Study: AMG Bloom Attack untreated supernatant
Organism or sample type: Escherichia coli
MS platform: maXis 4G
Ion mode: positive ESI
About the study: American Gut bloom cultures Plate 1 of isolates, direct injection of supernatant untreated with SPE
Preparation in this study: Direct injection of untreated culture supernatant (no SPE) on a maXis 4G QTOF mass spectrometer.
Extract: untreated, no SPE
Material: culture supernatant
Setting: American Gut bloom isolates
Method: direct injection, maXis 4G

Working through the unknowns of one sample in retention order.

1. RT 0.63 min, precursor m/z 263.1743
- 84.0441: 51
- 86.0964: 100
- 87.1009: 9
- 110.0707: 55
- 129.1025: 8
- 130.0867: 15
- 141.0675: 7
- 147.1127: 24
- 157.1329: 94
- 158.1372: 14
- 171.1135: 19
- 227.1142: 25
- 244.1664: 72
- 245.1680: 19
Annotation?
Small ions: 147.1127 C6H15N2O2+, 130.0867 C6H12NO2+, 86.0964 C5H12N+, 84.0441 C4H6NO+.

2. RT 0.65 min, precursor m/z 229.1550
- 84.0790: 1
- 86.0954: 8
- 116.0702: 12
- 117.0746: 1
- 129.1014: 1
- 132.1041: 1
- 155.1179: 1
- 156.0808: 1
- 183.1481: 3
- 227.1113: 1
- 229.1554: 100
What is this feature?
Tentatively H-Ile-Pro-OH, CCC(C)C(N)C(=O)N1CCCC1C(=O)O or a related isomer (C11H20N2O3, [M+H]+). Class: Carboxylic acids and derivatives. (p = 0.50).
Chance of each structure for C11H20N2O3 [M+H]+: H-Ile-Pro-OH, CCC(C)C(N)C(=O)N1CCCC1C(=O)O 0.18 | Leucylproline, CC(C)CC(N)C(=O)N1CCCC1C(=O)O 0.14 | something else 0.68
Peak assignments: m/z 86.0954 C5H12N+ | m/z 116.0702 C5H10NO2+ | m/z 129.1014 C6H13N2O+ | m/z 155.1179 C8H15N2O+ (loss of C3H6O2) | m/z 183.1481 C10H19N2O+ (loss of CH2O2) | m/z 229.1554 C11H21N2O3+ precursor

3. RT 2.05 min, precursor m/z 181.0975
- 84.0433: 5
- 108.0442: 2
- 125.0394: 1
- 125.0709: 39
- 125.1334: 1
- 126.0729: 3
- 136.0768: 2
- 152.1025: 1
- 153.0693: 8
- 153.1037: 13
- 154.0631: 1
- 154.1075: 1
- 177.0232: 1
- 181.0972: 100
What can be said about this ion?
Composition C9H13N2O2+; not identified further. A better scan would help confirm this. (p = 0.93).
Peak assignments: m/z 108.0442 C6H6NO+ (loss of C3H7NO) | m/z 125.0709 C6H9N2O+ (loss of C3H4O) | m/z 181.0972 C9H13N2O2+ precursor

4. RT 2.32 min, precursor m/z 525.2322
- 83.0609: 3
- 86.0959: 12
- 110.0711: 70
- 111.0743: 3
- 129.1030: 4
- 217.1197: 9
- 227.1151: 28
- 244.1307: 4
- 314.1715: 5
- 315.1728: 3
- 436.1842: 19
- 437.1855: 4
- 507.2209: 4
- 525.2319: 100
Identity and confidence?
Ion C22H33N6O9+, likely [M+H]+ of C22H32N6O9; structure open. Class: Polypeptides. (p = 0.73).
Peak assignments: m/z 86.0959 C5H12N+ | m/z 110.0711 C5H8N3+ | m/z 129.1030 C6H13N2O+ | m/z 314.1715 C14H24N3O5+ | m/z 436.1842 C19H26N5O7+ (loss of C3H7NO2) | m/z 507.2209 C22H31N6O8+ (loss of H2O) | m/z 525.2319 C22H33N6O9+ precursor

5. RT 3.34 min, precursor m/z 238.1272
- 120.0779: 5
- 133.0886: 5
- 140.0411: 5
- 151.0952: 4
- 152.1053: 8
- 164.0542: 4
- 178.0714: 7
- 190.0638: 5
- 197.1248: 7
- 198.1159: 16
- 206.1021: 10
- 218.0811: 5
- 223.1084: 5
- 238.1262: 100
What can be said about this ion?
No confident match or formula.

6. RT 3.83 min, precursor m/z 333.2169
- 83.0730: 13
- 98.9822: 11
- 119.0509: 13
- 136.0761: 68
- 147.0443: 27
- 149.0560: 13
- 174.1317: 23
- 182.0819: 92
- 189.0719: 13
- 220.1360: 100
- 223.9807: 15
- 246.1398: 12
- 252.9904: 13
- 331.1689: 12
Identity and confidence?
Best ion formula, uncertain: C19H29N2O3+. A better scan would help confirm this.

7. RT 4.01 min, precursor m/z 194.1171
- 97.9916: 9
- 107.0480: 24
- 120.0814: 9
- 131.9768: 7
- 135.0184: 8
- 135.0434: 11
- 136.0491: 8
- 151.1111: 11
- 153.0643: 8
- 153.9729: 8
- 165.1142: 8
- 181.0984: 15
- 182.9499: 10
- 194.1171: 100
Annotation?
Mass differences fit HNCO to 151.1111, C3H9N to 135.0434. Small ions: 120.0814 C8H10N+.

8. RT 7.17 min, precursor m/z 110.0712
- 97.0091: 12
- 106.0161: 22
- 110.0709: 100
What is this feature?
Best ion formula, uncertain: C5H8N3+. A better scan would help confirm this.

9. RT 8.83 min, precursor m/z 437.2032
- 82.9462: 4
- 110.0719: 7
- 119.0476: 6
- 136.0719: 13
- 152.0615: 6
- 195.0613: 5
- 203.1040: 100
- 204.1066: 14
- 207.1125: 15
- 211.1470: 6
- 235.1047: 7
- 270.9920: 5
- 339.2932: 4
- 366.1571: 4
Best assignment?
Best ion formula, uncertain: C20H29N4O7+. A better scan would help confirm this. (p = 0.74).
Chance of each structure for C20H28N4O7 [M+H]+: CC(N)C(=O)NC(Cc1ccc(O)cc1)C(=O)N1CCCC1C(=O)NC(CO)C(=O)O (in silico) 0.13 | something else 0.87
Peak assignments: m/z 110.0719 C5H8N3+ | m/z 136.0719 C3H10N3O3+ | m/z 195.0613 C5H11N2O6+ | m/z 203.1040 C11H13N3O+• | m/z 207.1125 C11H15N2O2+ | m/z 211.1470 C16H19+ | m/z 235.1047 C7H15N4O5+ | m/z 366.1571 C18H24NO7+ (loss of C2H5N3)

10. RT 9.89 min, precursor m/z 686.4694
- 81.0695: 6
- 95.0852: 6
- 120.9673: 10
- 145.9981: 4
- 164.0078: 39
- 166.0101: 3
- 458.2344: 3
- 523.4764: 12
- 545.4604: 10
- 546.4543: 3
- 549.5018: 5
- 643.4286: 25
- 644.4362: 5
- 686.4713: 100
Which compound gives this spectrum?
Small ions: 95.0852 C7H11+, 81.0695 C6H9+.

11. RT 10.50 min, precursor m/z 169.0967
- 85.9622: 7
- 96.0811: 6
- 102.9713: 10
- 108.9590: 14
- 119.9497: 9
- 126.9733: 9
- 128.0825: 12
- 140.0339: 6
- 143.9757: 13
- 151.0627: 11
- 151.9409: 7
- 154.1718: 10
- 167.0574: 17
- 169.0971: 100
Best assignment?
Best ion formula, uncertain: C8H13N2O2+. A better scan would help confirm this.

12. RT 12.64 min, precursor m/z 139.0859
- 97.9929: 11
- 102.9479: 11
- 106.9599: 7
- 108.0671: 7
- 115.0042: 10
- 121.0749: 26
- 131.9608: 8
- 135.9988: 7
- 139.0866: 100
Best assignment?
Best ion formula, uncertain: C7H11N2O+. A better scan would help confirm this.
